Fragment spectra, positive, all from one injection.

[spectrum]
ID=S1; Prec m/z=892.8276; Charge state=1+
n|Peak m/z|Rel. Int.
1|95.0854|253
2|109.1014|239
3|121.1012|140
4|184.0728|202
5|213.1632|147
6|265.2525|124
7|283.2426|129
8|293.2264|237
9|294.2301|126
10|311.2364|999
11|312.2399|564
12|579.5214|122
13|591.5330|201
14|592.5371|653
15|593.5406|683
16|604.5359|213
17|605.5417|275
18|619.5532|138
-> Low-mass fragments fit 121.1012 C9H13+, 109.1014 C8H13+, 95.0854 C7H11+. RT = 4256 s

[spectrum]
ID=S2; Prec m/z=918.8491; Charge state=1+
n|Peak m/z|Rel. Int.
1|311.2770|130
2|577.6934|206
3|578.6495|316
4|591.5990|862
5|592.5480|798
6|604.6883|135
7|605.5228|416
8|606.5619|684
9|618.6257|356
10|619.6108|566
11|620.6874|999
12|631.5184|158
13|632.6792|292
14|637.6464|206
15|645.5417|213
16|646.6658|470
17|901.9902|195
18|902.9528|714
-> Best ion formula, uncertain: C58H112NO6+. RT = 4301 s

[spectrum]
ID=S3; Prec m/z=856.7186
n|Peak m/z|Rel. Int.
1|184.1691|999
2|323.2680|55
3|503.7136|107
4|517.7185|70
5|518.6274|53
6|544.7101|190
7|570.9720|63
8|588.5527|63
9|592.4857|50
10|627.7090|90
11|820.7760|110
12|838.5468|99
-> Best ion formula, uncertain: C50H99NO7P+. This scan alone may not settle the call. RT = 4262 s.
Annotated peaks: 184.1691 C11H22NO+

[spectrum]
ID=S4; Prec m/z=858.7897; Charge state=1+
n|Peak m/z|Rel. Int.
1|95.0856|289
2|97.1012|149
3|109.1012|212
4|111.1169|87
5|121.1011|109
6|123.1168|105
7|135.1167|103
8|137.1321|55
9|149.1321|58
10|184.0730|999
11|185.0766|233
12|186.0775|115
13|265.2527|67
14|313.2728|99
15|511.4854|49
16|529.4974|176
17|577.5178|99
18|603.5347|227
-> Low-mass fragments fit 149.1321 C11H17+, 137.1321 C10H17+, 135.1167 C10H15+, 123.1168 C9H15+, 121.1011 C9H13+, 111.1169 C8H15+, 109.1012 C8H13+, 97.1012 C7H13+, 95.0856 C7H11+. RT = 4248 s

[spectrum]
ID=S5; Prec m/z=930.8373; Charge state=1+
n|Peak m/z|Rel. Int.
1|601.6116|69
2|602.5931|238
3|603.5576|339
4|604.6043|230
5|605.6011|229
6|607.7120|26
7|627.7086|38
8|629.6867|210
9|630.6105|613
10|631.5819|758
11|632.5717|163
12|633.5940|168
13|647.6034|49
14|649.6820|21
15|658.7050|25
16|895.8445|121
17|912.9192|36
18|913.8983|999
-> Best ion formula, uncertain: C59H110NO6+. The selected precursor is its M+2 isotope peak. RT = 4245 s

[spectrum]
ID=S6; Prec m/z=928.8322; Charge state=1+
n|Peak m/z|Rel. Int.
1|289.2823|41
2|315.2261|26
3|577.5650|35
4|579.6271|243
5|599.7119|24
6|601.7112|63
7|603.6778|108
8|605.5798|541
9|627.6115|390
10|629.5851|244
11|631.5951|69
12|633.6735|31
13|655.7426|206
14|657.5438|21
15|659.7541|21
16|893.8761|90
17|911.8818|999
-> Best ion formula, uncertain: C59H110NO6+. RT = 4272 s

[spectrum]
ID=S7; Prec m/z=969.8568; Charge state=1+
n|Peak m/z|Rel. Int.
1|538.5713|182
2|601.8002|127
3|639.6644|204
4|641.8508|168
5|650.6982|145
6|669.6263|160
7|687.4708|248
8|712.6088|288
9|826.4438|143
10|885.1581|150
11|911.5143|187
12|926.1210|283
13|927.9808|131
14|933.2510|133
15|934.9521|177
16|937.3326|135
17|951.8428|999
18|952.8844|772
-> Best ion formula, uncertain: C61H113N2O6+. This ion alone may not settle the call. RT = 4252 s

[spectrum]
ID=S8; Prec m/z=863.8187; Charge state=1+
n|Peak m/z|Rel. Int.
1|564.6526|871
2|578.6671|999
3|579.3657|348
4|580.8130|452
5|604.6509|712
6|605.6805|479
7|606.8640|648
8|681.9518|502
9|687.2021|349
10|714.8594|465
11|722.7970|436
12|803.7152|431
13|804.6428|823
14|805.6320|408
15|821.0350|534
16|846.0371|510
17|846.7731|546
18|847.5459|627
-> Best ion formula, uncertain: C54H107N2O5+. This ion alone may not settle the call. RT = 4299 s

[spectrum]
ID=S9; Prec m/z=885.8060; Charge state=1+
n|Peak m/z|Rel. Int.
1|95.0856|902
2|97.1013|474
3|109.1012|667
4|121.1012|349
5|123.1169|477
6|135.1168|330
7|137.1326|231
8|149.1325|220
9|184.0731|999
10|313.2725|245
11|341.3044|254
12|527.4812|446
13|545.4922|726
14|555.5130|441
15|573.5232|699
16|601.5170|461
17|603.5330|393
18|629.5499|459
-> Low-mass fragments fit 149.1325 C11H17+, 137.1326 C10H17+, 135.1168 C10H15+, 123.1169 C9H15+, 121.1012 C9H13+, 109.1012 C8H13+, 97.1013 C7H13+, 95.0856 C7H11+. RT = 4254 s

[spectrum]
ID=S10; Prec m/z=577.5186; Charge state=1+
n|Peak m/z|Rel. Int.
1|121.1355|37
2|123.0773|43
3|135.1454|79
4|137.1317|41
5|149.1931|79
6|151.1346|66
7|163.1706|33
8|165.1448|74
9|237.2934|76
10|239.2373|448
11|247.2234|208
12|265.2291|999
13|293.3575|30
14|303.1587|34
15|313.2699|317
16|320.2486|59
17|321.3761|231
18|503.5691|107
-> Best ion formula, uncertain: C37H69O4+. RT = 4265 s

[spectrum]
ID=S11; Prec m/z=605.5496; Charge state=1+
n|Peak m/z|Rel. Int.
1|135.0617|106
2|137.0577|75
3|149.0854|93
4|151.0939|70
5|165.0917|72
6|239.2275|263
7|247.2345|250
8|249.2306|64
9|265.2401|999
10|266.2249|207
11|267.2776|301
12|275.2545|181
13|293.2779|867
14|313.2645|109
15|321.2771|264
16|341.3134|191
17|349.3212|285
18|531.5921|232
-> Ion formula C39H73O4+; adduct and structure open. This scan alone may not settle the call. RT = 4283 s

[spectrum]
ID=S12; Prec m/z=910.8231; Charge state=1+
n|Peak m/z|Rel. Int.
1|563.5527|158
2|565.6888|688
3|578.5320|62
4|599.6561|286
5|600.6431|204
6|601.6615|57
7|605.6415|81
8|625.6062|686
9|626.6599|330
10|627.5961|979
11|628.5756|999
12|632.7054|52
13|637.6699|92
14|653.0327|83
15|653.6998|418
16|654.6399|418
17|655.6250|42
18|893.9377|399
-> Best ion formula, uncertain: C59H108NO5+. RT = 4291 s.
Annotated peaks: 563.5527 C41H71+; 600.6431 C42H82N+; 626.6599 C44H84N+; 627.5961 C42H77NO2+•; 628.5756 C42H76O3+•; 632.7054 C44H90N+; 654.6399 C41H84NO4+; 655.6250 C41H83O5+

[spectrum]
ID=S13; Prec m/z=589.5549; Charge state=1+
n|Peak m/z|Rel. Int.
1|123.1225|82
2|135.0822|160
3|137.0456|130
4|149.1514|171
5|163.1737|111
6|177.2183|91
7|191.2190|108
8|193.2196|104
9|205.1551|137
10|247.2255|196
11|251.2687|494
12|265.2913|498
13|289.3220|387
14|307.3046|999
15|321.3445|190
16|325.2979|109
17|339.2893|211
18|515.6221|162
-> Best ion formula, uncertain: C39H73O3+. RT = 4267 s

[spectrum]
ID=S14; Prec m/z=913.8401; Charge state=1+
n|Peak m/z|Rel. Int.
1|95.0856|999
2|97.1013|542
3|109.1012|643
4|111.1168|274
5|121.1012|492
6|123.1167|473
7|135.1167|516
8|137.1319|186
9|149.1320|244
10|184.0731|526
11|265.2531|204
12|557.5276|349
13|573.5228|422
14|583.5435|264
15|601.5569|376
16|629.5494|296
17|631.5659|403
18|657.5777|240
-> Low-mass fragments fit 149.1320 C11H17+, 137.1319 C10H17+, 135.1167 C10H15+, 123.1167 C9H15+, 121.1012 C9H13+, 111.1168 C8H15+, 109.1012 C8H13+, 97.1013 C7H13+, 95.0856 C7H11+. RT = 4292 s

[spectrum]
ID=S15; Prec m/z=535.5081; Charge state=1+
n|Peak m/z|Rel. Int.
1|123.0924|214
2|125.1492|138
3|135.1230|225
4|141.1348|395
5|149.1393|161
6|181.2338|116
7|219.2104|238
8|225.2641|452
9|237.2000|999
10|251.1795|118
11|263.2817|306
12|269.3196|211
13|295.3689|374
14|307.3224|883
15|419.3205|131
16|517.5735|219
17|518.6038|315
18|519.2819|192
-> Low-mass fragments fit 149.1393 C5H17N4O+. RT = 4282 s

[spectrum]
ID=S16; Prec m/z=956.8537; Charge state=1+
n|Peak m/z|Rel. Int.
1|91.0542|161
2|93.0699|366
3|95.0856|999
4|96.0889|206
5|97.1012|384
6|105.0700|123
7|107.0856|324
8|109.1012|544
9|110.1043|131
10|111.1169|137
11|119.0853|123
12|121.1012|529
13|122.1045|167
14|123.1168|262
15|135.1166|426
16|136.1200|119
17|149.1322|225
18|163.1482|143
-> Best ion formula, uncertain: C61H112NO6+. RT = 4259 s

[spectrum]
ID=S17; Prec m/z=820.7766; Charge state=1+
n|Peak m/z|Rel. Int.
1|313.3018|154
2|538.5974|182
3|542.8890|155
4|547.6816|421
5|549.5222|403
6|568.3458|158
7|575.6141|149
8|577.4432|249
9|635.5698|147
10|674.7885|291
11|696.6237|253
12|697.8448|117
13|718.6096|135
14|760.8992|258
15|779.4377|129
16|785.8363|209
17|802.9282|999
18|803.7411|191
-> Best ion formula, uncertain: C52H102NO5+. This scan alone may not settle the call. RT = 4253 s

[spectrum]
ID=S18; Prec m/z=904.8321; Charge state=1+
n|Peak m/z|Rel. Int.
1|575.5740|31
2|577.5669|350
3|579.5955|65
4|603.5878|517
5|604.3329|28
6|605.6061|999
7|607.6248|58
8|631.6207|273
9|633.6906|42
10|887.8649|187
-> Best ion formula, uncertain: C57H110NO6+. RT = 4295 s

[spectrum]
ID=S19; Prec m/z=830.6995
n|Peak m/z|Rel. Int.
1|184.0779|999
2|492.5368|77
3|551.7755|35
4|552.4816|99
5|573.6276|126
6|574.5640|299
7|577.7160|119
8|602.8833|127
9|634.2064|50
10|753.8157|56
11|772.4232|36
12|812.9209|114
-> Best ion formula, uncertain: C48H97NO7P+. RT = 4240 s

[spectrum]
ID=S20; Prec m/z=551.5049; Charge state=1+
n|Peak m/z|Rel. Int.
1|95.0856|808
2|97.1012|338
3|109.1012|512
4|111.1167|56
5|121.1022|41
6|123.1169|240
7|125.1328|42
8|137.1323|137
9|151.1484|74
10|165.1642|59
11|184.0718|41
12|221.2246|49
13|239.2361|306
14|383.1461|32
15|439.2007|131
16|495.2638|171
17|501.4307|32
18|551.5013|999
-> Ion formula C35H67O4+; adduct and structure open. RT = 4302 s.
Annotated peaks: 95.0856 C7H11+; 97.1012 C7H13+; 109.1012 C8H13+; 111.1167 C8H15+; 123.1169 C9H15+; 125.1328 C9H17+; 137.1323 C10H17+; 151.1484 C11H19+; 165.1642 C12H21+; 239.2361 C16H31O+; 551.5013 C35H67O4+ (precursor)

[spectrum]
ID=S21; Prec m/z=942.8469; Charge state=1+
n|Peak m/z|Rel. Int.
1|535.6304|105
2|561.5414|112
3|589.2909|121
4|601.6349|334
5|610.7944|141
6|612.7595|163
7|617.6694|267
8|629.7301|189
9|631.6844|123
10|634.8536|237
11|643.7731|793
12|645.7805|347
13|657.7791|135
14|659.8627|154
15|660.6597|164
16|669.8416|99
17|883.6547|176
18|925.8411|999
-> Ion formula C60H112NO6+; adduct and structure open. RT = 4273 s

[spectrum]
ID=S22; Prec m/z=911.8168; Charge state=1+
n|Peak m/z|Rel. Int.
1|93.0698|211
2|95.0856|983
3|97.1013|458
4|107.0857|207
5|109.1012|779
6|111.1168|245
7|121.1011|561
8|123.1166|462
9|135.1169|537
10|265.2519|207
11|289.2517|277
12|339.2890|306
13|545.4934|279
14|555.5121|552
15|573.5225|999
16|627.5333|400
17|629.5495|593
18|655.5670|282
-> Low-mass fragments fit 135.1169 C10H15+, 123.1166 C9H15+, 121.1011 C9H13+, 111.1168 C8H15+, 109.1012 C8H13+, 107.0857 C8H11+, 97.1013 C7H13+, 95.0856 C7H11+, 93.0698 C7H9+. RT = 4255 s

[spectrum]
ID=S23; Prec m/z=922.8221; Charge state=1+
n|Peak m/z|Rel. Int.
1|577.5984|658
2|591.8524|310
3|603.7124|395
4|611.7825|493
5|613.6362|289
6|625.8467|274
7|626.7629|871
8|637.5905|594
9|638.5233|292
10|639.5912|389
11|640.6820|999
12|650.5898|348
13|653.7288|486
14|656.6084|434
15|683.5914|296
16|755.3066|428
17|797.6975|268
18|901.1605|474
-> Best ion formula, uncertain: C60H108NO5+. RT = 4278 s

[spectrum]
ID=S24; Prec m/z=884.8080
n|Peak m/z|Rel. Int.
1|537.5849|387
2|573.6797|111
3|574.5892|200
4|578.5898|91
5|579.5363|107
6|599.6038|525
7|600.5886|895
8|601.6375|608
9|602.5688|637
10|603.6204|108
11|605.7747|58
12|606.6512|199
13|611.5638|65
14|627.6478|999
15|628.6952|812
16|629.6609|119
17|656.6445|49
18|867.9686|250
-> Best ion formula, uncertain: C57H106NO5+. This scan alone may not settle the call. RT = 4282 s

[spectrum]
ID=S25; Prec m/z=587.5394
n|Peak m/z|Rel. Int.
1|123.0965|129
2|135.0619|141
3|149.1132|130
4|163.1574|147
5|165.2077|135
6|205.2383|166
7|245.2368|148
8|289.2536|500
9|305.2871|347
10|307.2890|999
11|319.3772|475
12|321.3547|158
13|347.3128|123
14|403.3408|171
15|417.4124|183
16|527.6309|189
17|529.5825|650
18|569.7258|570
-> Best ion formula, uncertain: C39H71O3+. This ion alone may not settle the call. Much of the strong signal is not assigned to this ion. RT = 4279 s

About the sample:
Source: Homo sapiens
Acquired on: LTQ Orbitrap Velos
Extract: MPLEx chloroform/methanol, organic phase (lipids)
Treatment: mock infection
Material: cultured lung cells, lipid extract
Method: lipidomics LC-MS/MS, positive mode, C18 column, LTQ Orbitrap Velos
Strain: Calu-3
Time: 12 h
Dataset: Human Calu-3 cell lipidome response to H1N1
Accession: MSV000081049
